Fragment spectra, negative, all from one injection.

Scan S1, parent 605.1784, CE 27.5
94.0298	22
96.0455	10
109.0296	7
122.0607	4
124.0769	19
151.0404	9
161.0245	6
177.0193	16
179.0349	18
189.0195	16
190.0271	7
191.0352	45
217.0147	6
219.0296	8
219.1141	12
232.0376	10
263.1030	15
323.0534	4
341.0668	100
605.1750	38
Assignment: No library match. Formula: undetermined. Small ions: 124.0769 C7H10NO-, 109.0296 C6H5O2-, 96.0455 C5H6NO-, 94.0298 C5H4NO-.

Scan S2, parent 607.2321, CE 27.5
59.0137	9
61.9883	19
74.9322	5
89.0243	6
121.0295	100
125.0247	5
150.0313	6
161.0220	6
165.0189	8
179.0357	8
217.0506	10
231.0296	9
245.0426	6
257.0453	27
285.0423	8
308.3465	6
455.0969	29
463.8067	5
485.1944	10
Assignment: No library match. Formula: undetermined. Small ions: 150.0313 C6H4N3O2-, 125.0247 C6H5O3-, 89.0243 C3H5O3-, 59.0137 C2H3O2-.

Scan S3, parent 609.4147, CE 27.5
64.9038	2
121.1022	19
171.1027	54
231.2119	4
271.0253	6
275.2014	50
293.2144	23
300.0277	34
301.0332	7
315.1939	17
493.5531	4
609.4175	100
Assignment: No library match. Formula: undetermined. Small ions: 171.1027 C9H15O3-, 121.1022 C9H13-.

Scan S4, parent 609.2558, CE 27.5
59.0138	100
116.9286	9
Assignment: Best ion formula, uncertain: C30H41O13-.
Peaks: 59.0138: C2H3O2-

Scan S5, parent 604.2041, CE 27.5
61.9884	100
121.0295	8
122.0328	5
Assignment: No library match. Tentative formulas, best first: C29H34NO13-, score 0.81.

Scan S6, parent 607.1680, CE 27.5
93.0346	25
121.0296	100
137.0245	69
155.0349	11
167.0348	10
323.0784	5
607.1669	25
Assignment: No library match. Tentative formulas, best first: C28H31O15-, score 0.78; C29H27N4O11-, score 0.09. Top candidate: [M-H]- of C28H32O15. Assuming C28H31O15-: peaks explained: 323.0784 C15H15O8-, 167.0348 C8H7O4-, 155.0349 C7H7O4-, 137.0245 C7H5O3-, 121.0296 C7H5O2-, 93.0346 C6H5O-.

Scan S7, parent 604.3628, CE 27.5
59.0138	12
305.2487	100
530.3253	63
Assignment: C30H55NO9P-; most likely C28H52NO7P as [M+CH3COO]-. No structure assigned.
Peaks: 59.0138: C2H3O2- | 305.2487: C20H33O2- | 530.3253: C27H49NO7P- (C3H6O2 lost)

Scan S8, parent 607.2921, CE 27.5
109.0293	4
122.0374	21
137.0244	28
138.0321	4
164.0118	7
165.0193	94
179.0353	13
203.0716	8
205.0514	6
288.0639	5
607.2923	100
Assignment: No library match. Tentative formulas, best first: C35H43O9-, score 0.81. Top candidate: [M-H]- of C35H44O9. Assuming C35H43O9-: fragments: 205.0514 C11H9O4-, 203.0716 C12H11O3-, 179.0353 C9H7O4-, 165.0193 C8H5O4-, 137.0244 C7H5O3-, 109.0293 C6H5O2-.

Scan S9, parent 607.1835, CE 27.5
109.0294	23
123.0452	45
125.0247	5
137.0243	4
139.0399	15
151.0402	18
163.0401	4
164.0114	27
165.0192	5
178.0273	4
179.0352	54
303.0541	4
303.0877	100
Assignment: The ion at 303.0877 would be the monomer if this is a proton-bound dimer. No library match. Tentative formulas, best first: C32H31O12-, score 0.37. Small ions: 139.0399 C7H7O3-, 123.0452 C7H7O2-, 109.0294 C6H5O2-.

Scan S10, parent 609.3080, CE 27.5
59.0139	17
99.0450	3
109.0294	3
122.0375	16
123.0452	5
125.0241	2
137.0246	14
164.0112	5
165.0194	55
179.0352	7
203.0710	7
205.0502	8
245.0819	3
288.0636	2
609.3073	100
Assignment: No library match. Tentative formulas, best first: C35H45O9-, score 0.49; C36H41N4O5-, score 0.11. Small ions: 123.0452 C7H7O2-, 109.0294 C6H5O2-, 99.0450 C5H7O2-, 59.0139 C2H3O2-.

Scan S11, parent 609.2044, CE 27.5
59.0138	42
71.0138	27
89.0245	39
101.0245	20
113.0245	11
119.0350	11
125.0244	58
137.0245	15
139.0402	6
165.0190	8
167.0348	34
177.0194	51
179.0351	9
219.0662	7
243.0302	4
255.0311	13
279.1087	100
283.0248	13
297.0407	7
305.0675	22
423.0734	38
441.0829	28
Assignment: Best ion formula, uncertain: C25H37O17-.
Peaks: 59.0138: C2H3O2- | 71.0138: C3H3O2- | 89.0245: C3H5O3- | 101.0245: C4H5O3- | 113.0245: C5H5O3- | 119.0350: C4H7O4- | 125.0244: C6H5O3- | 137.0245: C7H5O3- | 139.0402: C7H7O3- | 165.0190: C8H5O4- | 167.0348: C8H7O4- | 177.0194: C9H5O4- | 179.0351: C9H7O4- | 219.0662: C12H11O4- | 243.0302: C13H7O5- | 279.1087: C11H19O8- | 297.0407: C16H9O6- | 305.0675: C15H13O7-

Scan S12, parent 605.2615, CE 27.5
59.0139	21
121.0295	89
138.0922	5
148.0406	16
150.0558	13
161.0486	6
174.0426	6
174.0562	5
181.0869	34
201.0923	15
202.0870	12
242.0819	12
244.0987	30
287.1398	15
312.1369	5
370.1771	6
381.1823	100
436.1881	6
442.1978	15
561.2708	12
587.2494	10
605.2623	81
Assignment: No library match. Tentative formulas, best first: C23H47N2O12P2-, score 0.51; C32H37N4O8-, score 0.34. Assuming C23H47N2O12P2-: assigned ions: 587.2494 C23H45N2O11P2-, 561.2708 C22H47N2O10P2-, 442.1978 C14H38NO10P2-, 436.1881 C15H36NO9P2-, 381.1823 C13H35O8P2-, 312.1369 C15H23NO4P-, 287.1398 C16H19N2O3-, 244.0987 C14H14NO3-, 242.0819 C14H12NO3-, 202.0870 C12H12NO2-, 181.0869 C10H13O3-, 174.0562 C10H8NO2-, 150.0558 C8H8NO2-, 148.0406 C8H6NO2-, 138.0922 C8H12NO-, 121.0295 C7H5O2-, 59.0139 C2H3O2-. Precursor loses CO2 to 561.2708.

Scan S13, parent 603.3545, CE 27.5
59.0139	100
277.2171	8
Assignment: Best ion formula, uncertain: C34H51O9-.
Peaks: 59.0139: C2H3O2- | 277.2171: C18H29O2-

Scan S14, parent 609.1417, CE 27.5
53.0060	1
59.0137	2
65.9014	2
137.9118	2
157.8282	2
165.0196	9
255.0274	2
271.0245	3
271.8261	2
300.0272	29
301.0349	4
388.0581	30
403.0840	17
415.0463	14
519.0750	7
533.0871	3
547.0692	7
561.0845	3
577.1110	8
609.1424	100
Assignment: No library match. Tentative formulas, best first: C22H29N2O18-, score 0.36. Small ions: 59.0137 C2H3O2-.

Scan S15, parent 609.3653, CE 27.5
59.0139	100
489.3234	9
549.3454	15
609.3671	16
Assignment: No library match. Tentative formulas, best first: C33H53O10-, score 0.69; C34H49N4O6-, score 0.14. Assuming C33H53O10-: peaks explained: 549.3454 C31H49O8-, 489.3234 C29H45O6-, 59.0139 C2H3O2-. Precursor loses C2H4O2 to 549.3454.

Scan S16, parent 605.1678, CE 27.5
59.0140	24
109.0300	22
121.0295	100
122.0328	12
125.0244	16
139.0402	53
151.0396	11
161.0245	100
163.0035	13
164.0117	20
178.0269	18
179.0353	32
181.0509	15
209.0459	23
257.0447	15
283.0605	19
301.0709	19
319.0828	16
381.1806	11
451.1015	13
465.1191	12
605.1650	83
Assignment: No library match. Tentative formulas, best first: C33H25N4O8-, score 0.43. Small ions: 139.0402 C7H7O3-, 125.0244 C6H5O3-, 109.0300 C6H5O2-, 59.0140 C2H3O2-.

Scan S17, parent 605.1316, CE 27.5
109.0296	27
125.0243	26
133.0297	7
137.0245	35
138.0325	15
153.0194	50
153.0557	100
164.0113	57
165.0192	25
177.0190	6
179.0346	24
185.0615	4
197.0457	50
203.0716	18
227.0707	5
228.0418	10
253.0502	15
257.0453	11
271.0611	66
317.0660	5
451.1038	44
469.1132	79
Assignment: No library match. Tentative formulas, best first: C31H25O13-, score 0.31. Small ions: 165.0192 C8H5O4-, 153.0557 C8H9O3-, 125.0243 C6H5O3-, 109.0296 C6H5O2-.

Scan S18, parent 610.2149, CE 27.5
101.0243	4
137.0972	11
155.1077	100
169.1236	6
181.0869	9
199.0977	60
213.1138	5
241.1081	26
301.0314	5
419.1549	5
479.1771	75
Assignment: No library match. Formula: undetermined. Small ions: 169.1236 C10H17O2-, 155.1077 C9H15O2-, 137.0972 C9H13O-.

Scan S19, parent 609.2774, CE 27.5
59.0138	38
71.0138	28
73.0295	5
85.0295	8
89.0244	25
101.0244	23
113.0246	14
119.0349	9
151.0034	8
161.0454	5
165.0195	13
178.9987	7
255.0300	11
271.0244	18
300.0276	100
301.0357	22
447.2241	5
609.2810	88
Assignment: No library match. Tentative formulas, best first: C27H45O15-, score 0.78; C28H49O10S2-, score 0.12. Top candidate: [M+HCOO]- of C26H44O13. Assuming C27H45O15-: peaks explained: 447.2241 C21H35O10-, 301.0357 C15H9O7-, 165.0195 C8H5O4-, 161.0454 C6H9O5-, 119.0349 C4H7O4-, 113.0246 C5H5O3-, 101.0244 C4H5O3-, 89.0244 C3H5O3-, 85.0295 C4H5O2-, 73.0295 C3H5O2-, 71.0138 C3H3O2-, 59.0138 C2H3O2-.

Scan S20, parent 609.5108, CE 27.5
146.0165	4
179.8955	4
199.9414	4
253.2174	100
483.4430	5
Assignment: Best ion formula, uncertain: C37H69O6-.
Peaks: 253.2174: C16H29O2- | 483.4430: C30H59O4-

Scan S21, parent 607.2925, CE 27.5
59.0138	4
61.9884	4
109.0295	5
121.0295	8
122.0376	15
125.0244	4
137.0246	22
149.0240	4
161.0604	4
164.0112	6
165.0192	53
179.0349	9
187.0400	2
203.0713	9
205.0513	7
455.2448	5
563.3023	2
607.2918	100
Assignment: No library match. Tentative formulas, best first: C36H39N4O5-, score 0.17. Small ions: 125.0244 C6H5O3-, 109.0295 C6H5O2-, 59.0138 C2H3O2-.

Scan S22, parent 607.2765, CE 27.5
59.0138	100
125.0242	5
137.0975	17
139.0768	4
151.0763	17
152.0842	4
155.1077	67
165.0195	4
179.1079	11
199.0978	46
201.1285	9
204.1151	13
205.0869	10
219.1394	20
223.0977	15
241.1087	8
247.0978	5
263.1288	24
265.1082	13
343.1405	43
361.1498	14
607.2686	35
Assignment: Best ion formula, uncertain: C31H43O12-.
Peaks: 59.0138: C2H3O2- | 125.0242: C6H5O3- | 137.0975: C9H13O- | 139.0768: C8H11O2- | 151.0763: C9H11O2- | 155.1077: C9H15O2- | 165.0195: C8H5O4- | 179.1079: C11H15O2- | 199.0978: C10H15O4- | 201.1285: C14H17O- | 204.1151: C13H16O2-• | 205.0869: C12H13O3- | 219.1394: C14H19O2- | 223.0977: C12H15O4- | 241.1087: C12H17O5- | 247.0978: C14H15O4- | 263.1288: C15H19O4- | 265.1082: C14H17O5- | 343.1405: C16H23O8- | 361.1498: C16H25O9-

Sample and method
Source given for the study: Taxus wallichiana var. chinensis
Acquired on: Q Exactive
Dataset: Reference metabolome of Taxus wallichiana var. chinensis, several tissues, redundant spectra removed
